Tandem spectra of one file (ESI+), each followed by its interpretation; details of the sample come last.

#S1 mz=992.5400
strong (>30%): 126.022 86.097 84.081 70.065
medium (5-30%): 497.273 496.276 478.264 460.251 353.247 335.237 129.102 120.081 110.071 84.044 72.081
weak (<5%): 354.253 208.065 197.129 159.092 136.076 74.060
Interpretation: Best ion formula, uncertain: C52H83N2O12S2+. The selected precursor is its M+1 isotope peak. Confidence 0.65. RT = 234 s

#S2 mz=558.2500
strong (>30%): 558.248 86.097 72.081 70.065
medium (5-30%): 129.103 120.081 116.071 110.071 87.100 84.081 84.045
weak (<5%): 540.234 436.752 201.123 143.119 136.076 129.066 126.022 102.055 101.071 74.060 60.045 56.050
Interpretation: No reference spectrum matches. Formula candidates: C21H40N3O14+ (90% of fragment height). Under C21H40N3O14+: assigned ions: 120.081 C8H10N+, 116.071 C5H10NO2+, 110.071 C5H8N3+, 102.055 C4H8NO2+, 86.097 C5H12N+, 84.081 C5H10N+, 84.045 C4H6NO+, 74.060 C3H8NO+, 72.081 C4H10N+, 70.065 C4H8N+. RT = 234 s

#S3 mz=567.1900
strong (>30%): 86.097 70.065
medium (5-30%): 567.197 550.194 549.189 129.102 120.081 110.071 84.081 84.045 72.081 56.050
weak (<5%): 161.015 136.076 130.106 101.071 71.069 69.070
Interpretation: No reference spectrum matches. No confident formula. Fragments with one fitting formula: 120.081 C8H10N+, 110.071 C5H8N3+, 86.097 C5H12N+, 84.081 C5H10N+, 84.045 C4H6NO+, 72.081 C4H10N+, 70.065 C4H8N+, 56.050 C3H6N+. Commonly read as 86.097 (leucine or isoleucine immonium), 84.081 (lysine or pipecolate immonium), 70.065 (proline immonium), though other structures fit. RT = 234 s

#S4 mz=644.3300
strong (>30%): 86.097 [C5H12N+] 72.081 [C4H10N+] 70.065 [C4H8N+]
medium (5-30%): 227.176 [C12H23N2O2+] 199.181 [C11H23N2O+] 136.075 [C8H10NO+] 129.102 120.081 [C8H10N+] 110.071 [C5H8N3+] 102.055 [C4H8NO2+] 84.081 [C5H10N+] 84.045 [C4H6NO+] 60.045 [C2H6NO+]
weak (<5%): 620.374 613.814 572.692 353.338 320.742 263.139 171.113 157.133 130.051 116.070 104.053 101.071 [C4H9N2O+] 85.084 56.050 [C3H6N+]
Interpretation: Best ion formula, uncertain: C32H46N5O9+. Another ion of the same compound would help confirm this. Confidence 0.74. RT = 242 s

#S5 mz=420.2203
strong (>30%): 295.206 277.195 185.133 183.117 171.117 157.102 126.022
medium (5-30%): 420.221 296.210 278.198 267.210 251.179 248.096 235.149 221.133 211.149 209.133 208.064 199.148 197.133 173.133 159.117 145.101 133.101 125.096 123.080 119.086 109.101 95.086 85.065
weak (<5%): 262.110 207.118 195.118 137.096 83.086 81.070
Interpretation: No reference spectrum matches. Formula candidates: C23H34NO4S+ (94% of fragment height). If right, neutral C23H33NO4S, [M+H]+. Under C23H34NO4S+: fragments: 295.206 C21H27O+, 277.195 C21H25+, 267.210 C20H27+, 251.179 C19H23+, 248.096 C10H18NO4S+, 235.149 C18H19+, 221.133 C17H17+, 211.149 C16H19+, 209.133 C16H17+, 208.064 C7H14NO4S+, 199.148 C15H19+, 197.133 C15H17+, 185.133 C14H17+, 183.117 C14H15+, 173.133 C13H17+, 171.117 C13H15+, 159.117 C12H15+, 157.102 C12H13+, 145.101 C11H13+, 133.101 C10H13+, 126.022 C2H8NO3S+, 125.096 C8H13O+, 123.080 C8H11O+, 119.086 C9H11+, 109.101 C8H13+, 95.086 C7H11+, 85.065 C5H9O+. RT = 244 s

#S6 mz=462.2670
strong (>30%): 462.268 [C26H40NO4S+ (precursor)] 337.253 [C24H33O+] 319.242 [C24H31+] 227.144 [C16H19O+] 209.133 [C16H17+] 126.022 [C2H8NO3S+]
medium (5-30%): 338.257 295.242 [C22H31+] 241.195 [C18H25+] 229.159 [C16H21O+] 227.179 [C17H23+] 225.164 [C17H21+] 223.148 [C17H19+] 213.164 [C16H21+] 211.148 [C16H19+] 208.064 [C7H14NO4S+] 199.148 [C15H19+] 185.133 [C14H17+] 183.117 [C14H15+] 171.117 [C13H15+] 161.133 [C12H17+] 159.117 [C12H15+] 157.101 [C12H13+] 147.117 [C11H15+] 145.101 [C11H13+] 135.117 [C10H15+] 133.101 [C10H13+] 131.086 [C10H11+] 121.101 [C9H13+] 119.086 [C9H11+] 109.101 [C8H13+] 107.086 [C8H11+] 105.070 [C8H9+] 95.086 [C7H11+] 93.070 [C7H9+] 81.070 [C6H9+]
Interpretation: Best ion formula, uncertain: C26H40NO4S+. Confidence 0.64. RT = 247 s

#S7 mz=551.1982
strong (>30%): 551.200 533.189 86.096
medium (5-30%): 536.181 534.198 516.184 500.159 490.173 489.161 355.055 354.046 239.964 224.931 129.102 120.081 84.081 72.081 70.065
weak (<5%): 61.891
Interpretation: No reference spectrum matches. Formula candidates: C24H31N4O11+ (78% of fragment height). Mass differences fit H2O to 533.189. Fragments with one fitting formula: 120.081 C8H10N+, 86.096 C5H12N+, 84.081 C5H10N+, 72.081 C4H10N+, 70.065 C4H8N+. Commonly read as 120.081 (phenylalanine immonium), 86.096 (leucine or isoleucine immonium), 84.081 (lysine or pipecolate immonium), though other structures fit. RT = 249 s

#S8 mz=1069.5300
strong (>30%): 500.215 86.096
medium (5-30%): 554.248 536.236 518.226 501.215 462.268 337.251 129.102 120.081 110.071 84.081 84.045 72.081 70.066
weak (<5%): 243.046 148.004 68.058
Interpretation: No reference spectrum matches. No confident formula. Fragments with one fitting formula: 120.081 C8H10N+, 110.071 C5H8N3+, 86.096 C5H12N+, 84.081 C5H10N+, 84.045 C4H6NO+, 72.081 C4H10N+, 70.066 C4H8N+. Commonly read as 86.096 (leucine or isoleucine immonium), 84.081 (lysine or pipecolate immonium), 70.066 (proline immonium), though other structures fit. RT = 249 s

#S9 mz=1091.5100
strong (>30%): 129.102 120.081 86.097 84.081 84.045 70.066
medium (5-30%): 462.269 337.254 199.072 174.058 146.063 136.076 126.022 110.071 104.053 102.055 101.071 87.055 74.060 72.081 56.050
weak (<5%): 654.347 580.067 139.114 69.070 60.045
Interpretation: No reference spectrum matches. No confident formula. Fragments with one fitting formula: 136.076 C8H10NO+, 120.081 C8H10N+, 110.071 C5H8N3+, 102.055 C4H8NO2+, 101.071 C4H9N2O+, 87.055 C3H7N2O+, 86.097 C5H12N+, 84.081 C5H10N+, 84.045 C4H6NO+, 74.060 C3H8NO+, 72.081 C4H10N+, 70.066 C4H8N+, 56.050 C3H6N+. Commonly read as 120.081 (phenylalanine immonium), 110.071 (histidine immonium), 86.097 (leucine or isoleucine immonium), though other structures fit. RT = 250 s

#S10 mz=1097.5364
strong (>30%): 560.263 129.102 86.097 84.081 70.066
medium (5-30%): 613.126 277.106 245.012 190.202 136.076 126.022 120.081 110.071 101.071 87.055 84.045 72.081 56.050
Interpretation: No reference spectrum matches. No confident formula. Fragments with one fitting formula: 136.076 C8H10NO+, 120.081 C8H10N+, 110.071 C5H8N3+, 101.071 C4H9N2O+, 87.055 C3H7N2O+, 86.097 C5H12N+, 84.081 C5H10N+, 84.045 C4H6NO+, 72.081 C4H10N+, 70.066 C4H8N+, 56.050 C3H6N+. Commonly read as 120.081 (phenylalanine immonium), 86.097 (leucine or isoleucine immonium), 84.081 (lysine or pipecolate immonium), though other structures fit. RT = 251 s

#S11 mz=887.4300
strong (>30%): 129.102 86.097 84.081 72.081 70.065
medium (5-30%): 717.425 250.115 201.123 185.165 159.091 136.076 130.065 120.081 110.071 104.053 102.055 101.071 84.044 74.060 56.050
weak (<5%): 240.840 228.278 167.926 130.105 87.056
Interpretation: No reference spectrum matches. No confident formula. Fragments with one fitting formula: 159.091 C10H11N2+, 136.076 C8H10NO+, 130.065 C9H8N+, 120.081 C8H10N+, 110.071 C5H8N3+, 102.055 C4H8NO2+, 101.071 C4H9N2O+, 86.097 C5H12N+, 84.081 C5H10N+, 84.044 C4H6NO+, 74.060 C3H8NO+, 72.081 C4H10N+, 70.065 C4H8N+, 56.050 C3H6N+. Commonly read as 136.076 (tyrosine immonium), 120.081 (phenylalanine immonium), 86.097 (leucine or isoleucine immonium), though other structures fit. RT = 253 s

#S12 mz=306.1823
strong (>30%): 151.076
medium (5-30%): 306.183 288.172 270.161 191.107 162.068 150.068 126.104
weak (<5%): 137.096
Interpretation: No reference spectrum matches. Formula candidates: C16H24N3O3+ (97% of fragment height). If right, neutral C16H23N3O3, [M+H]+. Under C16H24N3O3+: peaks explained: 288.172 C16H22N3O2+, 270.161 C16H20N3O+, 191.107 C12H15O2+, 151.076 C9H11O2+, 137.096 C9H13O+. RT = 253 s

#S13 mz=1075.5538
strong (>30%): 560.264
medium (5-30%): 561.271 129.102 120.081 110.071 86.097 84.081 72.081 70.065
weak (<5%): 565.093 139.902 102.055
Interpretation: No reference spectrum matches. No confident formula. Fragments with one fitting formula: 120.081 C8H10N+, 110.071 C5H8N3+, 86.097 C5H12N+, 84.081 C5H10N+, 72.081 C4H10N+, 70.065 C4H8N+. Commonly read as 86.097 (leucine or isoleucine immonium), 70.065 (proline immonium), though other structures fit. RT = 254 s

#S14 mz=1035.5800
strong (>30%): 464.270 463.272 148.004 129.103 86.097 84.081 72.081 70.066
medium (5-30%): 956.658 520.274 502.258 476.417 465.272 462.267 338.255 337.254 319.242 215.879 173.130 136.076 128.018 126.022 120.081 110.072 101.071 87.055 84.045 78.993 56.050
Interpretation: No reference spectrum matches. No confident formula. Fragments with one fitting formula: 136.076 C8H10NO+, 120.081 C8H10N+, 110.072 C5H8N3+, 101.071 C4H9N2O+, 87.055 C3H7N2O+, 86.097 C5H12N+, 84.081 C5H10N+, 84.045 C4H6NO+, 72.081 C4H10N+, 70.066 C4H8N+, 56.050 C3H6N+. Commonly read as 136.076 (tyrosine immonium), 110.072 (histidine immonium), 86.097 (leucine or isoleucine immonium), though other structures fit. RT = 255 s

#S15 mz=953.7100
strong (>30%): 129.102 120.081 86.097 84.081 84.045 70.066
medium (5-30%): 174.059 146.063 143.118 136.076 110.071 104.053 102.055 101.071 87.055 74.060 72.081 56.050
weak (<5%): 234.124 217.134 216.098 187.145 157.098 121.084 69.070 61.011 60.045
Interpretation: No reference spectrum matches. No confident formula. Fragments with one fitting formula: 143.118 C7H15N2O+, 136.076 C8H10NO+, 120.081 C8H10N+, 110.071 C5H8N3+, 102.055 C4H8NO2+, 101.071 C4H9N2O+, 87.055 C3H7N2O+, 86.097 C5H12N+, 84.081 C5H10N+, 84.045 C4H6NO+, 74.060 C3H8NO+, 72.081 C4H10N+, 70.066 C4H8N+, 56.050 C3H6N+. Commonly read as 120.081 (phenylalanine immonium), 86.097 (leucine or isoleucine immonium), 84.081 (lysine or pipecolate immonium), though other structures fit. RT = 256 s

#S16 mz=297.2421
strong (>30%): 279.232 [C18H31O2+ (loss of H2O)] 261.221 [C18H29O+ (loss of 2 H2O)] 109.101 [C8H13+] 95.086 [C7H11+] 81.070 [C6H9+] 67.055 [C5H7+]
medium (5-30%): 297.241 [C18H33O3+ (precursor)] 280.235 243.211 [C18H27+ (loss of 3 H2O)] 173.133 163.149 [C12H19+] 161.133 [C12H17+] 159.117 [C12H15+] 149.133 [C11H17+] 147.117 [C11H15+] 145.101 [C11H13+] 139.112 [C9H15O+] 137.133 [C10H17+] 135.117 [C10H15+] 133.101 [C10H13+] 131.086 [C10H11+] 125.097 [C8H13O+] 123.117 [C9H15+] 121.101 [C9H13+] 119.086 [C9H11+] 107.086 [C8H11+] 105.070 [C8H9+] 97.101 [C7H13+] 97.065 [C6H9O+] 93.070 [C7H9+] 85.065 [C5H9O+] 83.086 [C6H11+] 79.055 [C6H7+] 71.050 [C4H7O+] 69.070 [C5H9+] 55.055 [C4H7+]
Interpretation: A weak lead: FA 18:1;O2, C18H34O4, [M+H-H2O]+. Confidence 0.55. RT = 257 s

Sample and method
Sample origin: Mus musculus
MS platform: Q Exactive
Extract: methanol-water (1:1)
Material: duodenum
Method: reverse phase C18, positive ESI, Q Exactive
Dataset: ABX 3D Mouse Plates 1-16
